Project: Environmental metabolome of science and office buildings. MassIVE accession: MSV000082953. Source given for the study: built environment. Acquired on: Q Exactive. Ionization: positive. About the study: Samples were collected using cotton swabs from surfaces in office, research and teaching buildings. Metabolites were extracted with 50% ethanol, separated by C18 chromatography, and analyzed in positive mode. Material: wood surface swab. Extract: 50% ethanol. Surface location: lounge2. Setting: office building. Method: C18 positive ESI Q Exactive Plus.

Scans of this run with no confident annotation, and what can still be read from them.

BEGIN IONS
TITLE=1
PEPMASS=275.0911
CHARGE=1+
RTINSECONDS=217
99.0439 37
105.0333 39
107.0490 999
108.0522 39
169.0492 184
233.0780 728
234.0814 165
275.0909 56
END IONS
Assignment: [M+H]+ of C15H14O5, probably phloretin, O=C(CCc1ccc(O)cc1)c1c(O)cc(O)cc1O. Class: Linear 1,3-diarylpropanoids.
Peak formulas, by exact mass: 275.0909 = C15H15O5+ (precursor) | 169.0492 = C8H9O4+ (piece *CC(=O)c1c(O)cc(O)cc1O) | 107.0490 = C7H7O+ hydroxybenzyl
Chance of each structure for C15H14O5 [M+H]+: phloretin, O=C(CCc1ccc(O)cc1)c1c(O)cc(O)cc1O: 0.89 | other: 0.11

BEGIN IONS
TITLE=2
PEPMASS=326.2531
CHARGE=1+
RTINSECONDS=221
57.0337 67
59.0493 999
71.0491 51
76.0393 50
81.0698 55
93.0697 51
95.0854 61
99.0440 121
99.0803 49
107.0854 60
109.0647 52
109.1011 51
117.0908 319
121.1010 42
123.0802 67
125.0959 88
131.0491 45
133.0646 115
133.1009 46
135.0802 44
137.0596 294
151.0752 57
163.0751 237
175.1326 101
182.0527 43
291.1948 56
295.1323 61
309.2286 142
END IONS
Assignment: Likely PPG (5), CC(O)COC(C)COC(C)COC(C)COC(C)CO or a close isomer (C15H32O6, [M+NH4]+). Class: Organooxygen compounds.
Peak formulas, by exact mass: 175.1326 = C9H19O3+ | 151.0752 = C9H11O2+ | 137.0596 = C8H9O2+ | 135.0802 = C9H11O+ | 133.1009 = C10H13+ | 133.0646 = C9H9O+ | 125.0959 = C8H13O+ | 123.0802 = C8H11O+ | 121.1010 = C9H13+ | 117.0908 = C6H13O2+ | 109.1011 = C8H13+ | 109.0647 = C7H9O+ | 107.0854 = C8H11+ | 99.0803 = C6H11O+ | 99.0440 = C5H7O2+ | 95.0854 = C7H11+ | 93.0697 = C7H9+ | 81.0698 = C6H9+ | 71.0491 = C4H7O+ | 59.0493 = C3H7O+ | 57.0337 = C3H5O+
Chance of each structure for C15H32O6 [M+NH4]+: PPG (5), CC(O)COC(C)COC(C)COC(C)COC(C)CO: 0.27 | OCCCOCCCOCCCOCCCOCCCO: 0.15 | other: 0.58

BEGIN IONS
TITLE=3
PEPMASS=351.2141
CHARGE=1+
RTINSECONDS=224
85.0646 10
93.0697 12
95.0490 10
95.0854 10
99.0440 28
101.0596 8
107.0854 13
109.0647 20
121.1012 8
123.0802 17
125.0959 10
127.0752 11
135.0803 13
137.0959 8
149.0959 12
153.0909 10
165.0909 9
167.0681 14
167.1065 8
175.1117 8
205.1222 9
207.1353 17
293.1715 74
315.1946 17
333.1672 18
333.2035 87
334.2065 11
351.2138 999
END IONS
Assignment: Tentative composition C18H32NaO5+.
Peak formulas, by exact mass: 351.2138 = C18H32NaO5+ (precursor) | 333.2035 = C18H30NaO4+ loss of H2O | 293.1715 = C15H26NaO4+ loss of C3H6O | 207.1353 = C11H20NaO2+ | 175.1117 = C12H15O+ | 167.1065 = C10H15O2+ | 167.0681 = C7H12NaO3+ | 165.0909 = C10H13O2+ | 153.0909 = C9H13O2+ | 149.0959 = C10H13O+ | 137.0959 = C9H13O+ | 135.0803 = C9H11O+ | 127.0752 = C7H11O2+ | 125.0959 = C8H13O+ | 123.0802 = C8H11O+ | 121.1012 = C9H13+ | 109.0647 = C7H9O+ | 107.0854 = C8H11+ | 101.0596 = C5H9O2+ | 99.0440 = C5H7O2+ | 95.0854 = C7H11+ | 95.0490 = C6H7O+ | 93.0697 = C7H9+ | 85.0646 = C5H9O+

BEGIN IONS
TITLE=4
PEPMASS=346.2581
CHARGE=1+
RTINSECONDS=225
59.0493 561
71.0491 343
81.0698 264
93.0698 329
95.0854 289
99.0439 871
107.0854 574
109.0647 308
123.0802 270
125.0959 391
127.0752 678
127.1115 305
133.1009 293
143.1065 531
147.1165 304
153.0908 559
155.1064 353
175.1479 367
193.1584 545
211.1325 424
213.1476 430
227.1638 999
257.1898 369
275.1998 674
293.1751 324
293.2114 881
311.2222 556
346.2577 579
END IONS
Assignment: C18H36NO5+; most likely C18H32O5 as [M+NH4]+. No structure assigned.
Peak formulas, by exact mass: 346.2577 = C18H36NO5+ (precursor) | 311.2222 = C18H31O4+ loss of H2O + NH3 | 293.2114 = C18H29O3+ loss of 2 H2O + NH3 | 275.1998 = C18H27O2+ loss of H9NO3 | 257.1898 = C18H25O+ loss of H11NO4 | 227.1638 = C13H23O3+ | 213.1476 = C12H21O3+ | 175.1479 = C13H19+ | 155.1064 = C9H15O2+ | 153.0908 = C9H13O2+ | 147.1165 = C11H15+ | 143.1065 = C8H15O2+ | 133.1009 = C10H13+ | 127.1115 = C8H15O+ | 127.0752 = C7H11O2+ | 125.0959 = C8H13O+ | 123.0802 = C8H11O+ | 109.0647 = C7H9O+ | 107.0854 = C8H11+ | 99.0439 = C5H7O2+ | 95.0854 = C7H11+ | 93.0698 = C7H9+ | 81.0698 = C6H9+ | 71.0491 = C4H7O+ | 59.0493 = C3H7O+

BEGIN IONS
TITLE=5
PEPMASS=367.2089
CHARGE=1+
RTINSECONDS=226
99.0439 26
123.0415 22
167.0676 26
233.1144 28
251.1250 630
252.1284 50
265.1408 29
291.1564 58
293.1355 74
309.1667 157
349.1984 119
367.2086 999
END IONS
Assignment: C18H32NaO6+; most likely C18H32O6 as [M+Na]+. No structure assigned.
Peak formulas, by exact mass: 367.2086 = C18H32NaO6+ (precursor) | 349.1984 = C18H30NaO5+ loss of H2O | 309.1667 = C15H26NaO5+ loss of C3H6O | 293.1355 = C14H22NaO5+ loss of C4H10O | 291.1564 = C15H24NaO4+ loss of C3H8O2 | 265.1408 = C13H22NaO4+ | 251.1250 = C12H20NaO4+ | 233.1144 = C12H18NaO3+ | 167.0676 = C7H12NaO3+ | 99.0439 = C5H7O2+

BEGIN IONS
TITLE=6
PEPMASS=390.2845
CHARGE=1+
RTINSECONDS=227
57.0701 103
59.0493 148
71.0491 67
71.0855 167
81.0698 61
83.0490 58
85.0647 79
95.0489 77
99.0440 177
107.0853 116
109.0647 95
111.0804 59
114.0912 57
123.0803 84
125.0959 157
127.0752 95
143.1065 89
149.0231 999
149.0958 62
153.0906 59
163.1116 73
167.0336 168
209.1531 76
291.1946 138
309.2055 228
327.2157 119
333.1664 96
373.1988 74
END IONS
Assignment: The ion is C20H40NO6+. A better scan would help confirm this.
Peak formulas, by exact mass: 327.2157 = C18H31O5+ loss of C2H9NO | 309.2055 = C18H29O4+ loss of C2H11NO2 | 291.1946 = C18H27O3+ loss of C2H13NO3 | 209.1531 = C13H21O2+ | 167.0336 = C8H7O4+ | 163.1116 = C11H15O+ | 153.0906 = C9H13O2+ | 149.0958 = C10H13O+ | 149.0231 = C8H5O3+ | 143.1065 = C8H15O2+ | 127.0752 = C7H11O2+ | 125.0959 = C8H13O+ | 123.0803 = C8H11O+ | 111.0804 = C7H11O+ | 109.0647 = C7H9O+ | 107.0853 = C8H11+ | 99.0440 = C5H7O2+ | 95.0489 = C6H7O+ | 85.0647 = C5H9O+ | 83.0490 = C5H7O+ | 81.0698 = C6H9+ | 71.0855 = C5H11+ | 71.0491 = C4H7O+ | 59.0493 = C3H7O+ | 57.0701 = C4H9+

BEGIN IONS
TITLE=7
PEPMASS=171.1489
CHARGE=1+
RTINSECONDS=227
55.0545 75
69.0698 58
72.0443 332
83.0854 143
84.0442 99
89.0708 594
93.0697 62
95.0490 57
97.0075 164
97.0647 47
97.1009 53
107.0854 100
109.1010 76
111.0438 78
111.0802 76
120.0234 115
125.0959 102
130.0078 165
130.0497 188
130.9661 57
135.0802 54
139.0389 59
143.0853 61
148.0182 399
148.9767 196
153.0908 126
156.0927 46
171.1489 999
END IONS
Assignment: C9H19N2O+; most likely C9H18N2O as [M+H]+. No structure assigned.
Peak formulas, by exact mass: 171.1489 = C9H19N2O+ (precursor) | 125.0959 = C8H13O+ loss of CH6N2 | 111.0802 = C7H11O+ loss of C2H8N2 | 109.1010 = C8H13+ loss of CH6N2O | 107.0854 = C8H11+ loss of CH8N2O | 97.1009 = C7H13+ loss of C2H6N2O | 97.0647 = C6H9O+ loss of C3H10N2 | 93.0697 = C7H9+ loss of C2H10N2O | 89.0708 = C3H9N2O+ loss of C6H10 | 84.0442 = C4H6NO+ loss of C5H13N | 83.0854 = C6H11+ loss of C3H8N2O | 72.0443 = C3H6NO+ loss of C6H13N | 69.0698 = C5H9+ | 55.0545 = C4H7+

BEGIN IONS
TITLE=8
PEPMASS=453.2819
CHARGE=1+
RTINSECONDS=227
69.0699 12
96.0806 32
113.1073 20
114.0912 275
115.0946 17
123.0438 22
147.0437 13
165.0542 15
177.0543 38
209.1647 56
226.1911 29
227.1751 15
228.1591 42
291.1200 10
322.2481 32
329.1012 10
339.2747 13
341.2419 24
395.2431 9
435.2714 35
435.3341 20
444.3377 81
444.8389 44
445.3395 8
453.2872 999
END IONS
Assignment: Mass differences fit H2O to 435.2714. Small ions: 123.0438 C7H7O2+, 114.0912 C6H12NO+, 113.1073 C6H13N2+, 96.0806 C6H10N+. Tentative formulas, best first: C21H37N6O5+ 0.19.
